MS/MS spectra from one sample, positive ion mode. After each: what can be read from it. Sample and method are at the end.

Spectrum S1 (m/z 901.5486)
+++ over 20%: 545.2177 [C33H29N4O4+] / 546.2209 / 605.2397 [C35H33N4O6+] / 606.2426 / 607.2530 [C35H35N4O6+] / 623.2479 [C35H35N4O7+] / 625.2653 [C35H37N4O7+]
++ 5 to 20%: 499.2136 / 517.2209 / 529.2248 / 537.2483 [C32H33N4O4+] / 538.2594 [C34H36NO5+] / 573.2139 [C34H29N4O5+] / 624.2566 [C35H36N4O7+•]
ID: C55H73N4O7+; most likely C55H72N4O7 as [M+H]+. No structure assigned. Eluted at 6.0 min.
Candidates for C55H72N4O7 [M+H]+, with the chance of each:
- C=Cc1c(C)c2cc3nc(c4c5[nH]c(cc6nc(cc1[nH]2)C(C=O)=C6CC)c(C)c5C(=O)C4(O)C(=O)OC)C(CCC(=O)OCC=C(C)CCCC(C)CCCC(C)CCCC(C)C)C3C: 30%
- not listed: 70%

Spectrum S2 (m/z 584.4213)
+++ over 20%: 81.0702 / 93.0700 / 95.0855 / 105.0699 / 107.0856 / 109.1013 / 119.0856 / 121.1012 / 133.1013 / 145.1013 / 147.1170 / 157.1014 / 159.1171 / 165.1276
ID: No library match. Candidate ion formulas, none certain: C38H54N3O2+ (100% of fragment height). Low-mass fragments fit 165.1276 C11H17O+, 159.1171 C12H15+, 157.1014 C12H13+, 147.1170 C11H15+, 145.1013 C11H13+, 133.1013 C10H13+, 119.0856 C9H11+, 109.1013 C8H13+, 107.0856 C8H11+, 105.0699 C8H9+, 95.0855 C7H11+, 93.0700 C7H9+, 81.0702 C6H9+. Eluted at 6.3 min.

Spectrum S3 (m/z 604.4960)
+++ over 20%: 85.1014 [C6H13+] / 95.0856 [C7H11+] / 113.0962 [C7H13O+] / 165.1276 [C11H17O+] / 277.2159 [C18H29O2+] / 278.2191 / 309.2419 [C19H33O3+]
++ 5 to 20%: 81.0701 [C6H9+] / 107.0870 / 109.1013 [C8H13+] / 147.1168 [C11H15+] / 149.0963 [C10H13O+] / 310.2451 / 327.1927
ID: C37H66NO5+; most likely C37H62O5 as [M+NH4]+. No structure assigned. Eluted at 6.6 min.

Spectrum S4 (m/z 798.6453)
+++ over 20%: 262.2528 [C18H32N+] / 263.2565
++ 5 to 20%: 81.0701 [C6H9+] / 95.0856 [C7H11+] / 121.1013 / 250.2529 [C17H32N+] / 280.2632 [C18H34NO+] / 519.2932 / 521.3085 / 600.5722 [C40H74NO2+ (loss of C6H14O7)] / 601.5752 [C37H77O5+ (loss of C9H11NO4)] / 618.5824 [C40H76NO3+ (loss of C6H12O6)]
+ up to 5%: 94.0648 [C6H8N+] / 107.0856 [C8H11+]
ID: A weak lead: HexCer 40:2;O3, C46H87NO9, [M+H]+. Eluted at 6.5 min.

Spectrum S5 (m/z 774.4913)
+++ over 20%: 81.0701 [C6H9+] / 95.0856 [C7H11+] / 137.0598 [C8H9O2+] / 231.1743 [C16H23O+] / 277.1795 [C17H25O3+] / 278.1831 / 295.1898 [C17H27O4+] / 498.1870 / 613.4467 / 614.4508 / 645.4731
++ 5 to 20%: 111.0441 [C6H7O2+] / 249.1848 [C16H25O2+] / 335.2577 [C21H35O3+]
ID: Tentative composition C40H74KNNaO9+. This ion alone may not settle the call. Eluted at 6.2 min.

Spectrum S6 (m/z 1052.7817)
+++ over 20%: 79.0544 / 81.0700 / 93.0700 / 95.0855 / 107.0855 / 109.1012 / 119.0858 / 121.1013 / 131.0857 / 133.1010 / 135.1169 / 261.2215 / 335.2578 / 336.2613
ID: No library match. No confident formula. Low-mass fragments fit 135.1169 C10H15+, 133.1010 C10H13+, 131.0857 C10H11+, 119.0858 C9H11+, 109.1012 C8H13+, 107.0855 C8H11+, 95.0855 C7H11+, 93.0700 C7H9+, 81.0700 C6H9+, 79.0544 C6H7+. Eluted at 6.4 min.

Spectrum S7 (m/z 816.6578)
+++ over 20%: 262.2527 [C18H32N+] / 280.2632 [C18H34NO+] / 298.2737 [C18H36NO2+] / 636.5930 [C40H78NO4+ (loss of C6H12O6)] / 637.5966 / 654.6030 [C40H80NO5+ (loss of C6H10O5)]
++ 5 to 20%: 81.0700 [C6H9+] / 95.0856 [C7H11+] / 119.0856 [C9H11+] / 133.1012 [C10H13+] / 263.2603 / 281.2671 / 618.5829 [C40H76NO3+ (loss of C6H14O7)] / 655.6082
ID: C46H90NO10+; most likely C46H89NO10 as [M+H]+. No structure assigned. Eluted at 6.1 min.

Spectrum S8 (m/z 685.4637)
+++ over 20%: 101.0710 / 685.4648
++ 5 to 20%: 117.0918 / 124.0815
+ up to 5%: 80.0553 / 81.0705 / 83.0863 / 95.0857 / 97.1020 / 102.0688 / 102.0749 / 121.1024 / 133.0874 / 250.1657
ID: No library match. No confident formula. Low-mass fragments fit 117.0918 C6H13O2+, 101.0710 C4H9N2O+, 97.1020 C7H13+. Eluted at 6.4 min.

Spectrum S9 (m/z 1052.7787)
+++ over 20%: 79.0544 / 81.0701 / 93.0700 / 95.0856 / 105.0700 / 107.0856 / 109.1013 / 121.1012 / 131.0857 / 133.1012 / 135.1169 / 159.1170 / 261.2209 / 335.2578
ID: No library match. No confident formula. Low-mass fragments fit 159.1170 C12H15+, 135.1169 C10H15+, 133.1012 C10H13+, 131.0857 C10H11+, 109.1013 C8H13+, 107.0856 C8H11+, 105.0700 C8H9+, 95.0856 C7H11+, 93.0700 C7H9+, 81.0701 C6H9+, 79.0544 C6H7+. Eluted at 6.6 min.

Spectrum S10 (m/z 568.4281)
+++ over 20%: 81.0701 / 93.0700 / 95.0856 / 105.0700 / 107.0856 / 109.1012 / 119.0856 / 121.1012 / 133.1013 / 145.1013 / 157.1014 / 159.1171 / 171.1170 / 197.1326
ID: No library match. Candidate ion formulas, none certain: C36H59NO2P+ (100% of fragment height). Low-mass fragments fit 171.1170 C13H15+, 159.1171 C12H15+, 157.1014 C12H13+, 145.1013 C11H13+, 133.1013 C10H13+, 119.0856 C9H11+, 109.1012 C8H13+, 107.0856 C8H11+, 105.0700 C8H9+, 95.0856 C7H11+, 93.0700 C7H9+, 81.0701 C6H9+. Eluted at 6.3 min.

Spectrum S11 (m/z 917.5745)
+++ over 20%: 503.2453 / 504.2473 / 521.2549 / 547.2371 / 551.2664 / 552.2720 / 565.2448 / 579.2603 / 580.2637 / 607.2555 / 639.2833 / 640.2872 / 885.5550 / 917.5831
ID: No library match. No confident formula. Eluted at 6.5 min.

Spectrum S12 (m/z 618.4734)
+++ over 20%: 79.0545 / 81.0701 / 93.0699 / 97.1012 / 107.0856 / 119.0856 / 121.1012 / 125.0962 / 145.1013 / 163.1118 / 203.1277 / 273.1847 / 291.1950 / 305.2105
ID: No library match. Candidate ion formulas, none certain: C37H64NO6+ (100% of fragment height). If right, neutral C37H60O6, [M+NH4]+. If C37H64NO6+: fragment formulas: 305.2105 C19H29O3+, 291.1950 C18H27O3+, 273.1847 C18H25O2+, 203.1277 C10H19O4+, 163.1118 C11H15O+, 145.1013 C11H13+, 125.0962 C8H13O+, 119.0856 C9H11+, 107.0856 C8H11+, 97.1012 C7H13+, 93.0699 C7H9+, 81.0701 C6H9+, 79.0545 C6H7+. Eluted at 6.0 min.

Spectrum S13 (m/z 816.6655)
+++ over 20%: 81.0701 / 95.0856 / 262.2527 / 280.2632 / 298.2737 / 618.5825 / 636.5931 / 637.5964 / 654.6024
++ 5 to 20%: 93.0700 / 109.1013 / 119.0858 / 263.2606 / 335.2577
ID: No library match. No confident formula. Low-mass fragments fit 119.0858 C9H11+, 109.1013 C8H13+, 95.0856 C7H11+, 93.0700 C7H9+, 81.0701 C6H9+. Eluted at 6.3 min.

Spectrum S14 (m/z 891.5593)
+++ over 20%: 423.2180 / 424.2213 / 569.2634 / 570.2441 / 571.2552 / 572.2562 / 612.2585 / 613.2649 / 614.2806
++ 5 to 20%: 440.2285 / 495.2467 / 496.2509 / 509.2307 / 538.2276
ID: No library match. No confident formula. Eluted at 6.3 min.

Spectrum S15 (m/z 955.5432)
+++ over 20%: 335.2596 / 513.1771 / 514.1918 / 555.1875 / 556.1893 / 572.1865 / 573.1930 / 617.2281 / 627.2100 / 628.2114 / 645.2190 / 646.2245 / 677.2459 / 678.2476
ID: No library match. No confident formula. Eluted at 6.4 min.

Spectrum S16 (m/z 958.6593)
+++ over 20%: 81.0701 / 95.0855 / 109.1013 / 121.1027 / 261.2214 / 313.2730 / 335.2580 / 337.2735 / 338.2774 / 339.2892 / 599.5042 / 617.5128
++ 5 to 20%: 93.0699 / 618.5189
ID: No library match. No confident formula. Low-mass fragments fit 109.1013 C8H13+, 95.0855 C7H11+, 93.0699 C7H9+, 81.0701 C6H9+. Eluted at 6.4 min.

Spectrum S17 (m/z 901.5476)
+++ over 20%: 545.2183 [C33H29N4O4+] / 546.2213 / 605.2398 [C35H33N4O6+] / 606.2428 / 623.2501 [C35H35N4O7+]
++ 5 to 20%: 499.2127 / 517.2230 / 529.2233 / 573.2135 [C34H29N4O5+] / 574.2169 / 607.2465 / 624.2531
+ up to 5%: 500.2191 [C29H30N3O5+] / 530.2277
ID: C55H73N4O7+; most likely C55H72N4O7 as [M+H]+. No structure assigned. Class: Tetrapyrroles and derivatives. Eluted at 6.2 min.
Candidates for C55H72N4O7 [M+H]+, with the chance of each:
- C=Cc1c(C)c2cc3nc(c4c5[nH]c(cc6nc(cc1[nH]2)C(C=O)=C6CC)c(C)c5C(=O)C4(O)C(=O)OC)C(CCC(=O)OCC=C(C)CCCC(C)CCCC(C)CCCC(C)C)C3C: 30%
- not listed: 70%

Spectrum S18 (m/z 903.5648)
+++ over 20%: 503.2447 / 537.2499 [C32H33N4O4+] / 538.2560 [C29H36N3O7+] / 565.2446 [C33H33N4O5+] / 566.2484 / 583.2558 [C33H35N4O6+] / 625.2656 [C35H37N4O7+] / 626.2696 / 903.5632 [precursor]
++ 5 to 20%: 521.2563 / 539.2600 / 607.2540 [C35H35N4O6+] / 624.2586 [C35H36N4O7+•] / 885.5536 [C55H73N4O6+ (loss of H2O)]
ID: Tentative composition C55H75N4O7+. This scan alone may not settle the call. Eluted at 6.4 min.

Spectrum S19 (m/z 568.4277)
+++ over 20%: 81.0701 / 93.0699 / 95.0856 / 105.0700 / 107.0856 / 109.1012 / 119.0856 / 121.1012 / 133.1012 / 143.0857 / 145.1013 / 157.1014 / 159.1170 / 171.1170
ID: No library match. Candidate ion formulas, none certain: C36H59NO2P+ (100% of fragment height). Low-mass fragments fit 171.1170 C13H15+, 159.1170 C12H15+, 157.1014 C12H13+, 145.1013 C11H13+, 143.0857 C11H11+, 133.1012 C10H13+, 119.0856 C9H11+, 109.1012 C8H13+, 107.0856 C8H11+, 105.0700 C8H9+, 95.0856 C7H11+, 93.0699 C7H9+, 81.0701 C6H9+. Eluted at 6.2 min.

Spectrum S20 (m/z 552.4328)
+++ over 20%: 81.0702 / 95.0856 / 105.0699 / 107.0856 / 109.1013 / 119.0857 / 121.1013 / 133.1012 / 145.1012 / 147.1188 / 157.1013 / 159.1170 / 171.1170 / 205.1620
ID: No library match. No confident formula. Low-mass fragments fit 171.1170 C13H15+, 159.1170 C12H15+, 157.1013 C12H13+, 145.1012 C11H13+, 133.1012 C10H13+, 119.0857 C9H11+, 109.1013 C8H13+, 107.0856 C8H11+, 105.0699 C8H9+, 95.0856 C7H11+, 81.0702 C6H9+. Eluted at 6.5 min.

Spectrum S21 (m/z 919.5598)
+++ over 20%: 521.2171 / 547.2347 / 551.2663 / 552.2699 / 565.2455 [C33H33N4O5+] / 595.2549 [C34H35N4O6+] / 609.2357 [C34H33N4O7+] / 610.2396 / 641.2609 [C35H37N4O8+] / 642.2641
++ 5 to 20%: 536.2426 [C34H34NO5+] / 537.2531 [C34H35NO5+•] / 566.2499 / 640.2535 [C35H36N4O8+•]
ID: Tentative composition C55H75N4O8+. Eluted at 6.0 min.

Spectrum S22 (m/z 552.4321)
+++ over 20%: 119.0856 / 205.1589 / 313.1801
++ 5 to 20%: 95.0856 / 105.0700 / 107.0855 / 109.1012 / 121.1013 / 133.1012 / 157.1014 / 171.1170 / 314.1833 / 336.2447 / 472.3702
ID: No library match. No confident formula. Low-mass fragments fit 171.1170 C13H15+, 157.1014 C12H13+, 133.1012 C10H13+, 119.0856 C9H11+, 109.1012 C8H13+, 107.0855 C8H11+, 105.0700 C8H9+, 95.0856 C7H11+. Eluted at 6.6 min.

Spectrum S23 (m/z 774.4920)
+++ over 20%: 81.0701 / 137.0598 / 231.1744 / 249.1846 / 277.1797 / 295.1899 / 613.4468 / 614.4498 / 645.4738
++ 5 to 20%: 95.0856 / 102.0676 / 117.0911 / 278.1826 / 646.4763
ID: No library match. No confident formula. Low-mass fragments fit 117.0911 C6H13O2+, 95.0856 C7H11+, 81.0701 C6H9+. Eluted at 6.1 min.

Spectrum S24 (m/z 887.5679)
+++ over 20%: 473.2335 / 474.2371 / 487.2497 / 515.2444 / 575.2657 [C35H35N4O4+] / 576.2690
++ 5 to 20%: 459.2168 / 460.2217 [C27H30N3O4+] / 488.2548 / 516.2473 / 547.2711 [C34H35N4O3+] / 591.2604 [C35H35N4O5+] / 609.2711 [C35H37N4O6+] / 887.5657 [precursor]
ID: Tentative composition C55H75N4O6+. Eluted at 6.1 min.

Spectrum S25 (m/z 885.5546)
+++ over 20%: 547.2340 [C33H31N4O4+] / 548.2369 / 591.2606 [C35H35N4O5+] / 607.2549 [C35H35N4O6+] / 608.2594 / 609.2699 [C35H37N4O6+]
++ 5 to 20%: 475.2095 / 519.2398 [C32H31N4O3+] / 549.2433 / 579.2607 [C34H35N4O5+] / 580.2646 / 606.2476 [C35H34N4O6+•] / 857.5551 [C54H73N4O5+ (loss of CO)]
+ up to 5%: 474.1990
ID: C55H73N4O6+; most likely C55H72N4O6 as [M+H]+. No structure assigned. This scan alone may not settle the call. Eluted at 6.6 min.
Candidates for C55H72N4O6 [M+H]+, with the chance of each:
- C=CC1=C(C)C2=NC1=CC1=NC(=C(CC)C1=CO)C=c1[nH]c3c(c1C)C(=O)C(C(=O)OC)C=3C1=NC(=C2)C(C)C1CCC(=O)OCC=C(C)CCCC(C)CCCC(C)CCCC(C)C: 30%
- C=CC1=C(C)C2=NC1=CC1=NC(=CC3=NC4=C(C5=NC(=C2)C(C)C5CCC(=O)OCC=C(C)CCCC(C)CCCC(C)CCCC(C)C)C(O)(C(=O)OC)C(=O)C4=C3C)C(CC)=C1C: 6%
- C=CC1=C2C=C3N=C(C=c4[nH]c5c(c4C)C(=O)C(C(=O)OC)C=5C4=NC(=CC(=N2)C1=CO)C(C)C4CCC(=O)OCC=C(C)CCCC(C)CCCC(C)CCCC(C)C)C(CC)=C3C: 3%
- not listed: 61%

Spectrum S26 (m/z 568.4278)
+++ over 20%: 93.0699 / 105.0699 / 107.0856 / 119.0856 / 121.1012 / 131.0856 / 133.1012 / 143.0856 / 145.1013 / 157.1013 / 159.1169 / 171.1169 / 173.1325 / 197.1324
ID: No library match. Candidate ion formulas, none certain: C36H59NO2P+ (100% of fragment height). Low-mass fragments fit 173.1325 C13H17+, 171.1169 C13H15+, 159.1169 C12H15+, 157.1013 C12H13+, 145.1013 C11H13+, 143.0856 C11H11+, 133.1012 C10H13+, 131.0856 C10H11+, 119.0856 C9H11+, 107.0856 C8H11+, 105.0699 C8H9+, 93.0699 C7H9+. Eluted at 6.1 min.

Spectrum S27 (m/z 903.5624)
+++ over 20%: 503.2450 / 521.2561 / 537.2497 [C32H33N4O4+] / 538.2561 [C29H36N3O7+] / 546.2213 [C30H32N3O7+] / 555.2612 [C32H35N4O5+] / 565.2448 [C33H33N4O5+] / 566.2484 / 583.2549 [C33H35N4O6+] / 606.2440 / 607.2507 / 625.2653 [C35H37N4O7+] / 626.2689 / 903.5637 [precursor]
ID: Tentative composition C55H75N4O7+. This scan alone may not settle the call. Eluted at 6.3 min.

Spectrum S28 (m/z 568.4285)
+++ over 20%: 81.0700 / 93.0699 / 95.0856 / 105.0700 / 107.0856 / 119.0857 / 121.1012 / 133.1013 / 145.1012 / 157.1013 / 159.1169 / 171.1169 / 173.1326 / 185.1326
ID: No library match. Candidate ion formulas, none certain: C36H59NO2P+ (100% of fragment height). Low-mass fragments fit 173.1326 C13H17+, 171.1169 C13H15+, 159.1169 C12H15+, 157.1013 C12H13+, 145.1012 C11H13+, 133.1013 C10H13+, 119.0857 C9H11+, 107.0856 C8H11+, 105.0700 C8H9+, 95.0856 C7H11+, 93.0699 C7H9+, 81.0700 C6H9+. Eluted at 6.4 min.

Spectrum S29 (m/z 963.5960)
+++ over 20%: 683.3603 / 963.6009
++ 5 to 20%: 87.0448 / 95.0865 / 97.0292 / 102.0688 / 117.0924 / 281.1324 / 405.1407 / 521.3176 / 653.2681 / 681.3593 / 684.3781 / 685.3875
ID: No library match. No confident formula. Low-mass fragments fit 97.0292 C5H5O2+, 87.0448 C4H7O2+. Eluted at 6.4 min.

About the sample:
Organism: Zea mays
MS platform: Q-Exactive
Preparation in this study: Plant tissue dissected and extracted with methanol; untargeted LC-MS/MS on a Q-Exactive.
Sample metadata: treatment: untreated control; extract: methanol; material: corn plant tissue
Project: Corn-Bacillus Interaction V
Keywords: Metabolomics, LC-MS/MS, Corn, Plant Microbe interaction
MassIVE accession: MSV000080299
